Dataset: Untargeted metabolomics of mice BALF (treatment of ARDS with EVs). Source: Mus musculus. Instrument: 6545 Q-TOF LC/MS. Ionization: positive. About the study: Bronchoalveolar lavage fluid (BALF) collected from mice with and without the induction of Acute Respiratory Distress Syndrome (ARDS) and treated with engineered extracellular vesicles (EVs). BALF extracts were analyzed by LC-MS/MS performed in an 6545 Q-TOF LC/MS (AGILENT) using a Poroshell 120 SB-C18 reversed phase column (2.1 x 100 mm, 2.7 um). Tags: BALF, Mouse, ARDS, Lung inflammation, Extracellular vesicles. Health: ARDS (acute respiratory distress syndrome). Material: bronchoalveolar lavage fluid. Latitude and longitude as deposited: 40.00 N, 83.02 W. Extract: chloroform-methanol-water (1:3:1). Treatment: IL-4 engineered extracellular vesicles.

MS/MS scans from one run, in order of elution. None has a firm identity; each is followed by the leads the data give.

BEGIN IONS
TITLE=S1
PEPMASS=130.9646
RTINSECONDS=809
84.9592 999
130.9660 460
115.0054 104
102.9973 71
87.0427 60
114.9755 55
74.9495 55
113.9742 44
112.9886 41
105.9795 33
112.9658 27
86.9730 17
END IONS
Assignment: Reads as inorganic or metal-containing ion. This scan alone may not settle the call.

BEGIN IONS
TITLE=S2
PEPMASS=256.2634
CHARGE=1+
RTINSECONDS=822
256.2631 999 C16H34NO+ (precursor)
88.0748 149 C4H10NO+
57.0690 107 C4H9+
102.0912 60 C5H12NO+
70.0652 39 C4H8N+
95.0817 32
197.0571 25
174.8740 20
73.0265 16
238.9170 16
207.0897 13
71.0452 12
189.9138 9
151.1476 8
END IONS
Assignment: Tentatively 4-Dodecylmorpholine, CCCCCCCCCCCCN1CCOCC1 or a related isomer (C16H33NO, [M+H]+).
Structure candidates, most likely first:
- 4-Dodecylmorpholine, CCCCCCCCCCCCN1CCOCC1 as [M+H]+, p=0.55
- Lauryldiethanolamine, CCCCCCCCCCCCN(CCO)CCO as [M+H-H2O]+, p=0.13
- none of these, p=0.32

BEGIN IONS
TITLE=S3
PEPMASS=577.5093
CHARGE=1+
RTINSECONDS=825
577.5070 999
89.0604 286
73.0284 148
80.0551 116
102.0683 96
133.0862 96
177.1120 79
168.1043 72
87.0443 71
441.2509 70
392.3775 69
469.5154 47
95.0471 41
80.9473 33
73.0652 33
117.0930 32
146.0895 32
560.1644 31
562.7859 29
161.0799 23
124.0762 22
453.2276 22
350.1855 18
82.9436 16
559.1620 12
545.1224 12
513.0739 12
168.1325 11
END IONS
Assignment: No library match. No confident formula.

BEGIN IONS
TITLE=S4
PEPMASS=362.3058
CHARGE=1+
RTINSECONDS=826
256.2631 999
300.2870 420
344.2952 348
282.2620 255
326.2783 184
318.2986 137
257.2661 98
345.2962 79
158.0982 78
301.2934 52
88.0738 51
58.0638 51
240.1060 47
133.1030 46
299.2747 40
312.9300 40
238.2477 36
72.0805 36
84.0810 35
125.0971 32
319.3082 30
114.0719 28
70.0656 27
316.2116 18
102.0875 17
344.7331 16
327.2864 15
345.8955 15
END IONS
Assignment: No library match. Candidate ion formulas, none certain: C23H40NO2+ (score 0.76, explains 39%). Top candidate: [M+H]+ of C23H39NO2. Assuming C23H40NO2+: peaks explained: 344.2952 C23H38NO+, 256.2631 C16H34NO+. Neutral losses: H2O to 344.2952.

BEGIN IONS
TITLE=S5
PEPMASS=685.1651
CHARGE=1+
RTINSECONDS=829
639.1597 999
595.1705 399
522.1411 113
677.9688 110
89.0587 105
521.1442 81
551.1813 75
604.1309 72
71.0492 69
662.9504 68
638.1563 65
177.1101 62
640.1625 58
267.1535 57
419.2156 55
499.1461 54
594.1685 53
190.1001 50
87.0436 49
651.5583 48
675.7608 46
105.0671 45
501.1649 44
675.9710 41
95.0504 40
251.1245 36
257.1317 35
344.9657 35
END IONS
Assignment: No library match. No confident formula. Neutral losses: CH2O2 to 639.1597.

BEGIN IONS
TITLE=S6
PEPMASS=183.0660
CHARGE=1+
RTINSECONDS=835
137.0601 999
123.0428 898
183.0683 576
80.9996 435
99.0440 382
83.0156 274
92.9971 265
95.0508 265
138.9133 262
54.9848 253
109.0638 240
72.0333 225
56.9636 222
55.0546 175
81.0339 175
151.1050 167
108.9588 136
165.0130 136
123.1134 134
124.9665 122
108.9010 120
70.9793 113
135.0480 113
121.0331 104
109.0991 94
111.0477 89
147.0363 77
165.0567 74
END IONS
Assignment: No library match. No confident formula. Neutral losses: CH2O2 to 137.0601.

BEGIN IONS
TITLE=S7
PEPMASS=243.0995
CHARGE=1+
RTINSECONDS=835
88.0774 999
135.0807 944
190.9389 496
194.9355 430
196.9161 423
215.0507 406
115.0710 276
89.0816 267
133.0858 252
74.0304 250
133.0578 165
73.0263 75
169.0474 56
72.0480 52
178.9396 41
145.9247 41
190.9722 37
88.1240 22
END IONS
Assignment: Tentative composition C13H16NaO3+. Another ion of the same compound would help confirm this. Much of the strong signal is not assigned to this ion.

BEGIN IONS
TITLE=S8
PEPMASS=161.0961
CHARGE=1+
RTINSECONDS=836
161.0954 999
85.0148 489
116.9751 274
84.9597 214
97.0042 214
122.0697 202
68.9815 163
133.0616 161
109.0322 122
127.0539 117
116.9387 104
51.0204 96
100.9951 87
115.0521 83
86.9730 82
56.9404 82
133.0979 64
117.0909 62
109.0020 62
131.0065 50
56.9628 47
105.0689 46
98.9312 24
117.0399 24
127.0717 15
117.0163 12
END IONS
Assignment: Composition C11H13O+; not identified further. This scan alone may not settle the call. Much of the strong signal is not assigned to this ion.

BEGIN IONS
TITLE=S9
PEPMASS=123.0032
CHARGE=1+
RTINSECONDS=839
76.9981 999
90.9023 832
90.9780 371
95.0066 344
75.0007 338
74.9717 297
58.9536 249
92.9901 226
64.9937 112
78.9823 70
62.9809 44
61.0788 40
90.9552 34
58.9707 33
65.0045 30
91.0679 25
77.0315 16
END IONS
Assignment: Reads as inorganic or metal-containing ion. This scan alone may not settle the call.

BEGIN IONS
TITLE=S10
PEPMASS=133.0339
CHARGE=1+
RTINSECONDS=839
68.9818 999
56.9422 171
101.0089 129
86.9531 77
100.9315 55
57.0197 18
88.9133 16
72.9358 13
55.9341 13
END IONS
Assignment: Reads as magnesium adduct ion (MgC3H9O4+).

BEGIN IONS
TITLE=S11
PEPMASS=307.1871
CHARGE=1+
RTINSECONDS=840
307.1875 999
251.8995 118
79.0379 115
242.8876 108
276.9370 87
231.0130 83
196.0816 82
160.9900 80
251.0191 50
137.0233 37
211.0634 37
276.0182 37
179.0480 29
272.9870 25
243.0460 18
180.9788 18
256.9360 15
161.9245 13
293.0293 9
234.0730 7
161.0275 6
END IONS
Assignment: Tentative composition C16H28NaO4+. Another ion of the same compound would help confirm this.

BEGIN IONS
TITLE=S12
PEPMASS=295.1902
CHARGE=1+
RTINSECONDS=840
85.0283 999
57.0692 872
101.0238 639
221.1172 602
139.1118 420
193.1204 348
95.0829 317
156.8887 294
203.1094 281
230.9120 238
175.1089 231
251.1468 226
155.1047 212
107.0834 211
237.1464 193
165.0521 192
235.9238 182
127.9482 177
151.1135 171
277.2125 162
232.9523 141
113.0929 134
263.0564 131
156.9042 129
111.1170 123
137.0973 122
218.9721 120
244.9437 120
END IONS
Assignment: C17H27O4+; most likely C17H26O4 as [M+H]+. No structure assigned.

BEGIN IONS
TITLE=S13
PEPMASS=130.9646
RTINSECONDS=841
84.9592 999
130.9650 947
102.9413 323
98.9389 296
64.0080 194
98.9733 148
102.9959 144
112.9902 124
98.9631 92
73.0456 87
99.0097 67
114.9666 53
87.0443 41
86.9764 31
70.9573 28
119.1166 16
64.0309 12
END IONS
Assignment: Reads as inorganic or metal-containing ion. This scan alone may not settle the call.

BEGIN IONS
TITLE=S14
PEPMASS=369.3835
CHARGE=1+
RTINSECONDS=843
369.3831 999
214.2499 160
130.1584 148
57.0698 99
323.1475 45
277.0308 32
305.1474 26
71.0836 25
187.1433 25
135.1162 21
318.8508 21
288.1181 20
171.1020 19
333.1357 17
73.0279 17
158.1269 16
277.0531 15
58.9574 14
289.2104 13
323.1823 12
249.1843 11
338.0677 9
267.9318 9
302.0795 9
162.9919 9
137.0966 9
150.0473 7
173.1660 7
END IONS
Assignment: Tentative composition C23H49N2O+. This scan alone may not settle the call.

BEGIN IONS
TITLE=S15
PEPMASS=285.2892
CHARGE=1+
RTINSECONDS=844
240.2301 999 C15H30NO+ (C2H7N lost)
285.2889 380 C17H37N2O+ (precursor)
220.9110 175
202.9229 142
57.0339 141 C3H5O+
234.9474 139
149.1311 136 C11H17+
57.0685 130
84.9594 120
101.0616 119
202.9469 87
188.9375 86
111.1137 83
107.0466 81
239.1447 80
73.0278 79
252.9045 74
165.1249 72
216.9352 69
228.9728 66
123.1148 61
113.0934 57
214.0834 56
174.9500 56
202.1530 52
267.1924 49
85.0655 39
221.0032 36
END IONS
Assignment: C17H37N2O+; most likely C17H36N2O as [M+H]+. No structure assigned.

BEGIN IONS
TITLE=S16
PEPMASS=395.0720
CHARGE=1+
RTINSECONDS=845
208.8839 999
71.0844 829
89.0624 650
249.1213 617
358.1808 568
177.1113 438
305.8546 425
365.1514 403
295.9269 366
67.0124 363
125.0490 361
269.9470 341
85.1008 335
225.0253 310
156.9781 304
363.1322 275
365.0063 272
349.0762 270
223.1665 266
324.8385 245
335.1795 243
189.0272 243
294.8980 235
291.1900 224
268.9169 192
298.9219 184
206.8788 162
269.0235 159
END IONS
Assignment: Tentative composition C19H16NaO8+. This scan alone may not settle the call. Much of the strong signal is not assigned to this ion.

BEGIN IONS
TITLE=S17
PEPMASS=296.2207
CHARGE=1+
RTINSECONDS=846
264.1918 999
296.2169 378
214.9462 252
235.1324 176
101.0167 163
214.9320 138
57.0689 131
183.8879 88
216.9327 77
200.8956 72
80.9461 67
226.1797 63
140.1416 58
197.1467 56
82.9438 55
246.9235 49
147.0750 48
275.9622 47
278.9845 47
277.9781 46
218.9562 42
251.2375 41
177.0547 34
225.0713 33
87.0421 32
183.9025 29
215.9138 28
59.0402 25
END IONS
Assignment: Tentative composition C17H30NO3+. Much of the strong signal is not assigned to this ion.

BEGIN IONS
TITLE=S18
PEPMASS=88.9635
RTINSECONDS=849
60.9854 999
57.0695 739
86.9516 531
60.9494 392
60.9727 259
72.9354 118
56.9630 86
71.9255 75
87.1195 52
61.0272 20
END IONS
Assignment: Reads as inorganic or metal-containing ion.

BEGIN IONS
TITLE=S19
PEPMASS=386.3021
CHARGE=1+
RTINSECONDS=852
191.1422 999 C13H19O+
105.0690 343 C8H9+
135.0804 168 C9H11O+
85.0272 96 C4H5O2+
121.0646 45 C8H9O+
89.0597 38
141.1185 36
172.1169 29
111.0454 26
318.9565 25
93.0285 25
151.0828 23
173.1176 22
337.1746 22
170.9910 21
91.0524 21
189.1619 20
163.1429 20
69.0327 19
119.0492 18
175.1129 18
292.9275 15
107.0863 15
305.1550 14
183.1739 14
331.8653 14
57.0679 14
185.1320 13
END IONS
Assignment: Tentatively 2,2'-Methylenebis(6-tert-butyl-4-ethylphenol), CCc1cc(Cc2cc(CC)cc(C(C)(C)C)c2O)c(O)c(C(C)(C)C)c1 (C25H36O2, [M+NH4]+). This scan alone may not settle the call.
Structure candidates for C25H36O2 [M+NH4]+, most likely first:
- 2,2'-Methylenebis(6-tert-butyl-4-ethylphenol), CCc1cc(Cc2cc(CC)cc(C(C)(C)C)c2O)c(O)c(C(C)(C)C)c1, p=0.55
- Cc1cc(C(C)(C)C)c(O)c(C)c1Cc1c(C)cc(C(C)(C)C)c(O)c1C, p=0.14
- none of these, p=0.31
